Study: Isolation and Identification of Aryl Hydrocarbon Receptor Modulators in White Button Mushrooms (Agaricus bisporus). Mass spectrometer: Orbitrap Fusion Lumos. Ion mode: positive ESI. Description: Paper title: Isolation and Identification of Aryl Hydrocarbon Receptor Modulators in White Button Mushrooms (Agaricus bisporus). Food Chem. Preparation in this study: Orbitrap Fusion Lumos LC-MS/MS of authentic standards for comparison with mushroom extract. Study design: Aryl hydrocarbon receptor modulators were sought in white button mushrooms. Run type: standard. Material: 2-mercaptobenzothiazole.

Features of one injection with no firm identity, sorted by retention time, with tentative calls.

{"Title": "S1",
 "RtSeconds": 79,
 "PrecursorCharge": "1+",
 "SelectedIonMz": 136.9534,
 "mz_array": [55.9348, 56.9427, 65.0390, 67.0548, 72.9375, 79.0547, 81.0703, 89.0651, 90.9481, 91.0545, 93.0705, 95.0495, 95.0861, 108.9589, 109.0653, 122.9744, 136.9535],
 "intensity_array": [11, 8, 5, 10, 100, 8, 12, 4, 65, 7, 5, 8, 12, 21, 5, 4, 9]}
Reads as inorganic or metal-containing ion.

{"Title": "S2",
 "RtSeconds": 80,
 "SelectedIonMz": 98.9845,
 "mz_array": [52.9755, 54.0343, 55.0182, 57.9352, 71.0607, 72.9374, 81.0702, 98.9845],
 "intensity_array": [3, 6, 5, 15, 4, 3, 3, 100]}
No formula scored well. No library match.

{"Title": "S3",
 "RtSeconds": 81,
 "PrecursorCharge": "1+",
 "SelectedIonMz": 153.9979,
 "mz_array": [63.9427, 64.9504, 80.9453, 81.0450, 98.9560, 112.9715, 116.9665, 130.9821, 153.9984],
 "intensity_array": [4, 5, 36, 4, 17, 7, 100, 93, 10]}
Reads as inorganic or metal-containing ion.

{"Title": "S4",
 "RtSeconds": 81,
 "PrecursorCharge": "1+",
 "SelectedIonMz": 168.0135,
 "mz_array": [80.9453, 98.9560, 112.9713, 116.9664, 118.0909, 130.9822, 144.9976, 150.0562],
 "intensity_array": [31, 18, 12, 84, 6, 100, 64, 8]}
Reads as inorganic or metal-containing ion.

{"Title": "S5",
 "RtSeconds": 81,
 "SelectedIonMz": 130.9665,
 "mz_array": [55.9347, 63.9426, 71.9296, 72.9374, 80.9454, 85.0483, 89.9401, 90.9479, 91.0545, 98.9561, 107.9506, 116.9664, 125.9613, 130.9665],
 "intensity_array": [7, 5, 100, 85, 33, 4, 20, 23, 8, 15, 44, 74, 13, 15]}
Reads as inorganic or metal-containing ion.

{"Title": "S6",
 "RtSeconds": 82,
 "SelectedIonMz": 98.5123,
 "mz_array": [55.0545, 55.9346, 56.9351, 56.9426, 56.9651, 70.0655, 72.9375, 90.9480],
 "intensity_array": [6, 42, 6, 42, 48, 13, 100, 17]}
No formula scored well. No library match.

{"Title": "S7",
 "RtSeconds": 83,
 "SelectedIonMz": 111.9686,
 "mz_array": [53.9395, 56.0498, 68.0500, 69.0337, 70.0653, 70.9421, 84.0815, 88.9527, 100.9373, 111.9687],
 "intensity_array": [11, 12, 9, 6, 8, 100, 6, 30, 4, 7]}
Reads as inorganic or metal-containing ion.

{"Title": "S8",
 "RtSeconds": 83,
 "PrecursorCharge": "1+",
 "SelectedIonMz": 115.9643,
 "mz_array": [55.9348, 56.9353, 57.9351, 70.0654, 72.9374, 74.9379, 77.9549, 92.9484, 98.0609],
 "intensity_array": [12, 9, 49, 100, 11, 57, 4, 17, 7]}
Reads as nickel adduct ion (NiC2H4NO+). A better scan would help confirm this.

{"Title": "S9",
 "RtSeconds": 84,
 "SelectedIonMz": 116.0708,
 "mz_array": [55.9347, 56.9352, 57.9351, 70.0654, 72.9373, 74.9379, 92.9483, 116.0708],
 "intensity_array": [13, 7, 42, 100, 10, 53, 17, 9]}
[M+H]+ of C5H9NO2; best candidate, uncertain: Proline, O=C(O)C1CCCN1. Some main peaks are unassigned, so the spectrum may be mixed.

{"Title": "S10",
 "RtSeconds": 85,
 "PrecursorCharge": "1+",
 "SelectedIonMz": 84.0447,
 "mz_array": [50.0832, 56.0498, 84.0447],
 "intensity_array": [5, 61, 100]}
Composition C4H6NO+; not identified further. A better scan would help confirm this.
Assigned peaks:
  84.0447 C4H6NO+ (precursor)
  56.0498 C3H6N+ (loss of CO)

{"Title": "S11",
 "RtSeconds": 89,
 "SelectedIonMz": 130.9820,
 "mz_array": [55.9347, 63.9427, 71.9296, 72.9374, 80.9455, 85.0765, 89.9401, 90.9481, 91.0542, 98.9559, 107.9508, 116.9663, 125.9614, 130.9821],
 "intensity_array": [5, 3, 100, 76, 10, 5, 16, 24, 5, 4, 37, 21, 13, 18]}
Reads as inorganic or metal-containing ion.

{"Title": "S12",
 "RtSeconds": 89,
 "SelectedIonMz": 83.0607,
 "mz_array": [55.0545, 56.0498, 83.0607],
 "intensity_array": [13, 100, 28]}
Ion C4H7N2+, likely [M+H]+ of C4H6N2; structure open. A better scan would help confirm this.
Assigned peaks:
  83.0607 C4H7N2+ (precursor)
  56.0498 C3H6N+ (loss of HCN)
Chance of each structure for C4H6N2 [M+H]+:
  28% Fomepizole, Cc1cn[nH]c1
  3% 4-methylimidazole, Cc1cnc[nH]1
  3% 1-Methylimidazole, Cn1ccnc1
  66% other

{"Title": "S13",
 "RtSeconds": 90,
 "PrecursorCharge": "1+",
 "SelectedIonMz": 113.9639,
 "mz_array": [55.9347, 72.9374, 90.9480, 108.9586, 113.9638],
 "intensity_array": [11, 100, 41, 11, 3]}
Reads as inorganic or metal-containing ion.

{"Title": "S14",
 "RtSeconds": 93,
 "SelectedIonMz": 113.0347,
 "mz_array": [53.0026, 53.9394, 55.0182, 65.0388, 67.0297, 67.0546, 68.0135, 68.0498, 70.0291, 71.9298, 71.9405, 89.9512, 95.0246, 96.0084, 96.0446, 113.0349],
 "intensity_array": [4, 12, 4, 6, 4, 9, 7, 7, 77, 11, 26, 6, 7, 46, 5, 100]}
Likely Uracil, O=c1cc[nH]c(=O)[nH]1 (C4H4N2O2, [M+H]+). Likely class: Diazines.
Assigned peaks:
  113.0349 C4H5N2O2+ (precursor)
  96.0084 C4H2NO2+ (loss of NH3)
  95.0246 C4H3N2O+ (loss of H2O)
  70.0291 C3H4NO+ (loss of HNCO)
  68.0135 C3H2NO+ (loss of CH3NO)
  67.0297 C3H3N2+ (loss of CH2O2)
  55.0182 C3H3O+ (loss of CH2N2O)
  53.0026 C3HO+ (loss of CH4N2O)
Chance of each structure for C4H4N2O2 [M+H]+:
  71% Uracil, O=c1cc[nH]c(=O)[nH]1
  4% 4-iminooxazin-3-one, N=c1cco[nH]c1=O
  25% other

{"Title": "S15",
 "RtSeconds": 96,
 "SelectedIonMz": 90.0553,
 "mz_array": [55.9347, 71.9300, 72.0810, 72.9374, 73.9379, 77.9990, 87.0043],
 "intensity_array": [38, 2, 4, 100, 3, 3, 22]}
Best ion formula, uncertain: C3H8NO2+. Some main peaks are unassigned, so the spectrum may be mixed.

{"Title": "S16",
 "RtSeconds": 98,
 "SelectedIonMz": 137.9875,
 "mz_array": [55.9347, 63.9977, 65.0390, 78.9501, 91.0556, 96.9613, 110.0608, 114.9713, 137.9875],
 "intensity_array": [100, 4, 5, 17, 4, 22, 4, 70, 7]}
Reads as inorganic or metal-containing ion.
